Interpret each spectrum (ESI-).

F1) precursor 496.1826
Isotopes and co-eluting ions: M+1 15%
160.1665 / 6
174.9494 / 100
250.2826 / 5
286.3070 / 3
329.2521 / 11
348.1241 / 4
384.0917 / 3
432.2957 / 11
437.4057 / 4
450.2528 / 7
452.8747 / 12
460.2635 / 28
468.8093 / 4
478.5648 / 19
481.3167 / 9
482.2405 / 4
Tentative formulas, best first: C19H36N3O6P2S- 0.16. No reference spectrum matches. Observed at 77.5 min. CE 35.

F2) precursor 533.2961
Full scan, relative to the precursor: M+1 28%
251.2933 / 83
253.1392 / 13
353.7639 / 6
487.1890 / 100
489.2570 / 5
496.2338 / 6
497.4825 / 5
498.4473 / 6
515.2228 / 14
Composition C26H45O11-; not identified further. This scan alone may not settle the call. Much of the strong signal is not assigned to this ion. Observed at 77.3 min. CE 35.

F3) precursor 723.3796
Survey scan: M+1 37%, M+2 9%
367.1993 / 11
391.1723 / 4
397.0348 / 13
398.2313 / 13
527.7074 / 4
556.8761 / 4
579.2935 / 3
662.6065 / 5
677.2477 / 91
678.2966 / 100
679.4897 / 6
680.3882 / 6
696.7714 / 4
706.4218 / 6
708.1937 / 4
Ion formula probably C34H59O16-. This scan alone may not settle the call. Much of the strong signal is not assigned to this ion. Observed at 77.2 min. CE 35.

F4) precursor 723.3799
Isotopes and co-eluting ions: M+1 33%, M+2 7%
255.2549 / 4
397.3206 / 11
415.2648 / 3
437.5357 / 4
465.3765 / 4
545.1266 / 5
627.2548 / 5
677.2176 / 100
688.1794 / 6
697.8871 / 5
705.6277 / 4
Ion formula probably C34H59O16-. This scan alone may not settle the call. Much of the strong signal is not assigned to this ion. Observed at 77.1 min. CE 35.

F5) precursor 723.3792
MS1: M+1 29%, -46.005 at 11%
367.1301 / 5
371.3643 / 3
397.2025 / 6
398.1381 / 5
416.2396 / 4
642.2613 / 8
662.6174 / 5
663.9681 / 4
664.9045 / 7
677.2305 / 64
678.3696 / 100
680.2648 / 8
Ion formula probably C34H59O16-. This scan alone may not settle the call. Much of the strong signal is not assigned to this ion. Observed at 77.1 min. CE 35.

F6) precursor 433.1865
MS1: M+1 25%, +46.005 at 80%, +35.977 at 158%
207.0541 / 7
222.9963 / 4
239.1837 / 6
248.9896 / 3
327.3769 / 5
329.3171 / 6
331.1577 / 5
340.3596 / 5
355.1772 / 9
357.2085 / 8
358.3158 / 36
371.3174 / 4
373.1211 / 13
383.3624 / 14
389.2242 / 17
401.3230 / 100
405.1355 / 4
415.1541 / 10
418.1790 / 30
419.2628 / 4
Ion formula probably C23H29O8-. Much of the strong signal is not assigned to this ion. Observed at 78.2 min. CE 35.

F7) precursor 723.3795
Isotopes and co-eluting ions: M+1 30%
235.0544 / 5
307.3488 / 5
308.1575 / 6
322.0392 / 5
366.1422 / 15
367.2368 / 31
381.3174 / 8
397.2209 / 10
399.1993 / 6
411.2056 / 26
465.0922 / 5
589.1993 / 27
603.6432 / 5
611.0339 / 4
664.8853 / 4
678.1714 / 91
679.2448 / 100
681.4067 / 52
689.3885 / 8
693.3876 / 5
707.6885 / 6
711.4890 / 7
Ion formula probably C34H59O16-. This scan alone may not settle the call. Much of the strong signal is not assigned to this ion. Observed at 77.2 min. CE 35.

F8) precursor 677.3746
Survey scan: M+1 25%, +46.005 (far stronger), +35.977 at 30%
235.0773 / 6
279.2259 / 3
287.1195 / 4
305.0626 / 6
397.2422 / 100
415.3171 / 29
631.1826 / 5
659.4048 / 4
Ion formula probably C33H57O14-. This ion alone may not settle the call. Observed at 77.2 min. CE 35.

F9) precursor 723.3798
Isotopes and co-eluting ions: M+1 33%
255.2195 / 10
366.0730 / 5
378.2414 / 3
397.2328 / 10
465.3661 / 3
540.2774 / 3
558.2694 / 4
572.1690 / 4
603.5154 / 5
651.5893 / 5
661.1163 / 5
677.3390 / 100 = C32H53O15- (C2H6O lost)
687.4435 / 5
704.5905 / 11
706.6507 / 3
Ion formula probably C34H59O16-. This scan alone may not settle the call. Confidence 0.72. Observed at 77.7 min. CE 35.

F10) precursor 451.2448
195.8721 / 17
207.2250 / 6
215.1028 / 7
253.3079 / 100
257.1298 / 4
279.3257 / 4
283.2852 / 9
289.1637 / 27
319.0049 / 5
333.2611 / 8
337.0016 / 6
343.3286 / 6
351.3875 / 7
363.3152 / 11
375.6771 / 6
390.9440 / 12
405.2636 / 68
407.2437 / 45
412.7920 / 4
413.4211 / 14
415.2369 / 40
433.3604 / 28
Ion formula probably C23H35N2O7-. This ion alone may not settle the call. Much of the strong signal is not assigned to this ion. The spectrum may be mixed. Observed at 77.0 min. CE 35.

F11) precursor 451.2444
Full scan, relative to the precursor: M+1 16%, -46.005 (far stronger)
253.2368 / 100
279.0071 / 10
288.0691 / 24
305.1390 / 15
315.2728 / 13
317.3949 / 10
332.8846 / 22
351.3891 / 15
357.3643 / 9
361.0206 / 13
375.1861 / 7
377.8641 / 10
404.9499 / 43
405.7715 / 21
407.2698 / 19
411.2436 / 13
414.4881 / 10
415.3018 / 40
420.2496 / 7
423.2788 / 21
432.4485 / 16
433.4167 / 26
Ion formula probably C23H35N2O7-. This ion alone may not settle the call. Much of the strong signal is not assigned to this ion. Observed at 77.0 min. CE 35.

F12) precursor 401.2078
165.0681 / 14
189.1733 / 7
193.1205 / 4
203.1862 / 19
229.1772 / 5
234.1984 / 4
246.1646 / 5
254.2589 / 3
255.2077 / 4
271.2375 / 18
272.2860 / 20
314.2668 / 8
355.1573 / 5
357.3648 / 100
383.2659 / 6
Composition C22H29N2O5-; not identified further. This scan alone may not settle the call. Much of the strong signal is not assigned to this ion. Observed at 77.7 min. CE 35.

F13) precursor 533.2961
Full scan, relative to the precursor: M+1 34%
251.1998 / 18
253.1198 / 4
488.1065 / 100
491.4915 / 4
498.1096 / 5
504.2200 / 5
Composition C26H45O11-; not identified further. This scan alone may not settle the call. Much of the strong signal is not assigned to this ion. Observed at 77.4 min. CE 35.

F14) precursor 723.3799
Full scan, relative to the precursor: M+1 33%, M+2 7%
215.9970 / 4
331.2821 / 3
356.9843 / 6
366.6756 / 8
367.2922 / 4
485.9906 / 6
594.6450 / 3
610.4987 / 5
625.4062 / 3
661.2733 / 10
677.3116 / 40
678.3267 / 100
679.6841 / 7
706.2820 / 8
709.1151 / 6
Ion formula probably C34H59O16-. This scan alone may not settle the call. Much of the strong signal is not assigned to this ion. Observed at 77.1 min. CE 35.

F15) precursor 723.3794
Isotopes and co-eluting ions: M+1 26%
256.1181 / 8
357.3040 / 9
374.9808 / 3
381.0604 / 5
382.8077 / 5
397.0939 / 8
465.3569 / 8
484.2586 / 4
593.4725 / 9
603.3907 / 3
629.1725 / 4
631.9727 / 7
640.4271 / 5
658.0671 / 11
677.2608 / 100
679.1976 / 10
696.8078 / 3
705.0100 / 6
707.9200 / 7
Ion formula probably C34H59O16-. This scan alone may not settle the call. Much of the strong signal is not assigned to this ion. Observed at 77.0 min. CE 35.

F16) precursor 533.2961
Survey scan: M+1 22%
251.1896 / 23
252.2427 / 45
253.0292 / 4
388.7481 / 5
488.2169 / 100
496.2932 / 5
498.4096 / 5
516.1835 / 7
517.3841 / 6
Composition C26H45O11-; not identified further. This scan alone may not settle the call. Much of the strong signal is not assigned to this ion. Observed at 77.4 min. CE 35.

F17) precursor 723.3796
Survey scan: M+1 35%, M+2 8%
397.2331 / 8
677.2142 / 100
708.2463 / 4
Ion formula probably C34H59O16-. This scan alone may not settle the call. Much of the strong signal is not assigned to this ion. Observed at 77.6 min. CE 35.

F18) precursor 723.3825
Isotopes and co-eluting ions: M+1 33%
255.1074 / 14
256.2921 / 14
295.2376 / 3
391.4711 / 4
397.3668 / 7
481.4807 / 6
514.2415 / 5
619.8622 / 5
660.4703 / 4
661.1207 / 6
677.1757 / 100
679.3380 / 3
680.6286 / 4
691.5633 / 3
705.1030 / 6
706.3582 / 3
Ion formula probably C34H59O16-. This scan alone may not settle the call. Much of the strong signal is not assigned to this ion. Observed at 77.0 min. CE 35.

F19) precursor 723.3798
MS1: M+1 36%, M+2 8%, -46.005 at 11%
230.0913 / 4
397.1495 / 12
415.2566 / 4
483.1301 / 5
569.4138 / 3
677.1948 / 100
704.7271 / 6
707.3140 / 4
Ion formula probably C34H59O16-. This scan alone may not settle the call. Much of the strong signal is not assigned to this ion. Observed at 77.7 min. CE 35.

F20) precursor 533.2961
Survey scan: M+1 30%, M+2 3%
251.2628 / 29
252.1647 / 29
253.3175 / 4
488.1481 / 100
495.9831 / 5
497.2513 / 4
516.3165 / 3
Composition C26H45O11-; not identified further. This scan alone may not settle the call. Much of the strong signal is not assigned to this ion. Observed at 77.3 min. CE 35.

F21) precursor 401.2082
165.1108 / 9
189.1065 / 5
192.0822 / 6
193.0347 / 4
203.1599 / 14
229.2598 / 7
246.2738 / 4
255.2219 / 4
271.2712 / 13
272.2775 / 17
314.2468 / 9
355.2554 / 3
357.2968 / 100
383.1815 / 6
Composition C22H29N2O5-; not identified further. This scan alone may not settle the call. Much of the strong signal is not assigned to this ion. Observed at 77.7 min. CE 35.

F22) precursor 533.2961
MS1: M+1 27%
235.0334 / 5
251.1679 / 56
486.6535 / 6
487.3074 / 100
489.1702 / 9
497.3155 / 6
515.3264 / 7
Composition C26H45O11-; not identified further. This scan alone may not settle the call. Much of the strong signal is not assigned to this ion. Observed at 77.2 min. CE 35.

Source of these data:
Listed for the study as a whole: Petroselinum crispum, blank sample
Instrument: LTQ-FT (Thermo Fisher Scientific)
Run details: cultivar: Paramount; treatment: cultivation shelf grown, 34S labeled; organism: Petroselinum crispum; tissue: root
Dataset: LC-MS analysis of parsley
